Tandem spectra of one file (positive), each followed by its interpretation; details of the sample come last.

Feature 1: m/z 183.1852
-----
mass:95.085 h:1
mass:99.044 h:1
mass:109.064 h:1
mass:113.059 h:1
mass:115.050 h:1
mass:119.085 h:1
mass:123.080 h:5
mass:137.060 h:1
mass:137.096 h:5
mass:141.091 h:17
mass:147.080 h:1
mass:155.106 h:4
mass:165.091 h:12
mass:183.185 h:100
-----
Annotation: Low-mass fragments fit 95.085 C7H11+. Formula: undetermined. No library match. RT 3.7 min.

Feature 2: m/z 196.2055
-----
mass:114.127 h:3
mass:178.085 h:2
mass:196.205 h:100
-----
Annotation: Likely formula C13H25N ([M+H]+, ion C13H26N+). Estimated probability 0.88. RT 4.2 min.
Assigned peaks: 114.127 C7H16N+ (C6H10 lost) | 196.205 precursor
Ranked candidates for C13H25N [M+H]+: N,N-Dicyclohexylmethylamine, CN(C1CCCCC1)C1CCCCC1: 48% | none of these: 52%

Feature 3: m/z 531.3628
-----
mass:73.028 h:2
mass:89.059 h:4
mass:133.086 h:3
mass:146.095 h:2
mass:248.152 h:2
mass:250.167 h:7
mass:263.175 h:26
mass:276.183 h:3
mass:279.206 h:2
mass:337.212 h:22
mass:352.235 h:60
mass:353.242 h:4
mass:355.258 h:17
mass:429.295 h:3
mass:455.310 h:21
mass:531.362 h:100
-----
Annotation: Low-mass fragments fit 133.086 C6H13O3+, 89.059 C4H9O2+. Ranked ion formulas (unconfirmed): C27H51N2O8+, score 0.36. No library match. RT 4.4 min.

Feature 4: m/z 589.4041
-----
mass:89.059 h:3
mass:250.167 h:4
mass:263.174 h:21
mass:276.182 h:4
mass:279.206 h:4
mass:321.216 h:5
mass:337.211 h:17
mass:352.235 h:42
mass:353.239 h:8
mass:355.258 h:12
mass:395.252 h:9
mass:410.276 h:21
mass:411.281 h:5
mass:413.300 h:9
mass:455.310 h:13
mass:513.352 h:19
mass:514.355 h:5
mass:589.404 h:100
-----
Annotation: Low-mass fragments fit 89.059 C4H9O2+. Formula: undetermined. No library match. RT 4.9 min.

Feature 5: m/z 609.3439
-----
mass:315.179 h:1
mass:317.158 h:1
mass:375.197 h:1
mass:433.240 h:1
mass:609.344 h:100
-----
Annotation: Tentative composition C40H46N2NaO2+. Another ion of the same compound would help confirm this. RT 4.9 min.

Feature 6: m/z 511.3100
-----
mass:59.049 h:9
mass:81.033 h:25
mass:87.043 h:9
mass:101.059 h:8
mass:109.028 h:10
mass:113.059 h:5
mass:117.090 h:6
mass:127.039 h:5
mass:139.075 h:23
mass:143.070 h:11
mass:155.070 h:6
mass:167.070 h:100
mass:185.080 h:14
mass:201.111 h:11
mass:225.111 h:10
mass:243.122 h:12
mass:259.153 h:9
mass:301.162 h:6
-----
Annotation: Likely formula C24H46O11 ([M+H]+, ion C24H47O11+). Estimated probability 0.74. RT 5.3 min.
Assigned peaks: 59.049 C3H7O+ | 81.033 C5H5O+ | 87.043 C4H7O2+ | 101.059 C5H9O2+ | 109.028 C6H5O2+ | 113.059 C6H9O2+ | 117.090 C6H13O2+ | 127.039 C6H7O3+ | 139.075 C8H11O2+ | 143.070 C7H11O3+ | 155.070 C8H11O3+ | 167.070 C9H11O3+ | 185.080 C9H13O4+ | 201.111 C10H17O4+ | 225.111 C12H17O4+ | 243.122 C12H19O5+ | 259.153 C13H23O5+

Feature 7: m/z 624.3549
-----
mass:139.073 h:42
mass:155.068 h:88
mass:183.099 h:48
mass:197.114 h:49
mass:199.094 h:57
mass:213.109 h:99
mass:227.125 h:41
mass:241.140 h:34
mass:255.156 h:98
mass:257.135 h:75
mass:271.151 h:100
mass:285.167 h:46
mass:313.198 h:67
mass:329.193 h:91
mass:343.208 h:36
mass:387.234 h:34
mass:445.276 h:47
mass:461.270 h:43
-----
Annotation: Ranked ion formulas (unconfirmed): C27H55NNaO13+, score 0.08. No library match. RT 8.6 min.

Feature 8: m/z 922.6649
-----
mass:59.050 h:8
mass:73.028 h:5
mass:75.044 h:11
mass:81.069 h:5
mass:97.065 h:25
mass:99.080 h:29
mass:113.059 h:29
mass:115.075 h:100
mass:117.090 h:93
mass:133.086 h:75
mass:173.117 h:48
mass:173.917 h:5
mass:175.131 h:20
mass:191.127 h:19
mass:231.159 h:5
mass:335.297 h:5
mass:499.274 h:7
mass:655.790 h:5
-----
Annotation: Tentative composition C45H96NO17+. Estimated probability 0.58. RT 9.0 min.
Assigned peaks: 59.050 C3H7O+ | 73.028 C3H5O2+ | 75.044 C3H7O2+ | 81.069 C6H9+ | 97.065 C6H9O+ | 99.080 C6H11O+ | 113.059 C6H9O2+ | 115.075 C6H11O2+ | 117.090 C6H13O2+ | 133.086 C6H13O3+ | 173.117 C9H17O3+ | 175.131 C9H19O3+ | 191.127 C9H19O4+ | 231.159 C12H23O4+ | 499.274 C22H43O12+

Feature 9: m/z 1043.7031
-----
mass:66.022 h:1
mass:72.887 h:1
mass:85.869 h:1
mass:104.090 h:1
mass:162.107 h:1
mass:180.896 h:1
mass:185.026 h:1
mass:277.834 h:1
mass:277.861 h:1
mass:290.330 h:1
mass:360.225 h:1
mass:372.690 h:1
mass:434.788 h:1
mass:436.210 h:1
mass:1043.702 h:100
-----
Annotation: Tentative composition C52H105N2O14P2+. Another ion of the same compound would help confirm this. RT 9.5 min.

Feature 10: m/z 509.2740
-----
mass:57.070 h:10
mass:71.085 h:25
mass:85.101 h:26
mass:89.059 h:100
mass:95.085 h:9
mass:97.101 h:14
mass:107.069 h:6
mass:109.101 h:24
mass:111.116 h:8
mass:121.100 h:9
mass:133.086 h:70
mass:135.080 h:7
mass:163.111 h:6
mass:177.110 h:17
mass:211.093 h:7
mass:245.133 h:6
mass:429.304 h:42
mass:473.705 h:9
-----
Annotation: Low-mass fragments fit 163.111 C11H15O+, 135.080 C9H11O+, 133.086 C6H13O3+, 109.101 C8H13+, 107.069 C4H11O3+, 97.101 C7H13+, 95.085 C7H11+, 89.059 C4H9O2+, 85.101 C6H13+, 71.085 C5H11+. Formula: undetermined. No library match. RT 10.3 min.

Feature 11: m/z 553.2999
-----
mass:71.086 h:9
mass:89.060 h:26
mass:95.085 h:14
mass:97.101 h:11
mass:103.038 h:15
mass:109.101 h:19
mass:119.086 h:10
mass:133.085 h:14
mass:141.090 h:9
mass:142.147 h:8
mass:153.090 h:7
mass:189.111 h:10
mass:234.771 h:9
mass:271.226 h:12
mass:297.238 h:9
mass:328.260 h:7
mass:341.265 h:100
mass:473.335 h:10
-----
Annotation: Low-mass fragments fit 141.090 C8H13O2+, 133.085 C6H13O3+, 109.101 C8H13+, 103.038 C4H7O3+, 97.101 C7H13+, 95.085 C7H11+, 89.060 C4H9O2+, 71.086 C5H11+. Formula: undetermined. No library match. RT 10.5 min.

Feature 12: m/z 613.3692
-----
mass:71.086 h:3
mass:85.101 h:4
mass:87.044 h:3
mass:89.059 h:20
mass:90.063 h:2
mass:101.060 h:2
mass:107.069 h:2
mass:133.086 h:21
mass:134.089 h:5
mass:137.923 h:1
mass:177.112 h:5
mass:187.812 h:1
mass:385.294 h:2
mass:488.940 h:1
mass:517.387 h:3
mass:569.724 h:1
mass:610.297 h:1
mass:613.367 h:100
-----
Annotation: Tentative composition C34H54NaO8+. Estimated probability 0.59. RT 10.7 min.
Assigned peaks: 71.086 C5H11+ | 85.101 C6H13+ | 87.044 C4H7O2+ | 101.060 C5H9O2+ | 107.069 C4H11O3+ | 385.294 C22H41O5+ | 517.387 C32H53O5+ (C2HNaO3 lost) | 613.367 precursor

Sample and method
Source given for the study: environmental samples
Instrument: LTQ Orbitrap Elite
Material: sea spray aerosol on filter
Dataset: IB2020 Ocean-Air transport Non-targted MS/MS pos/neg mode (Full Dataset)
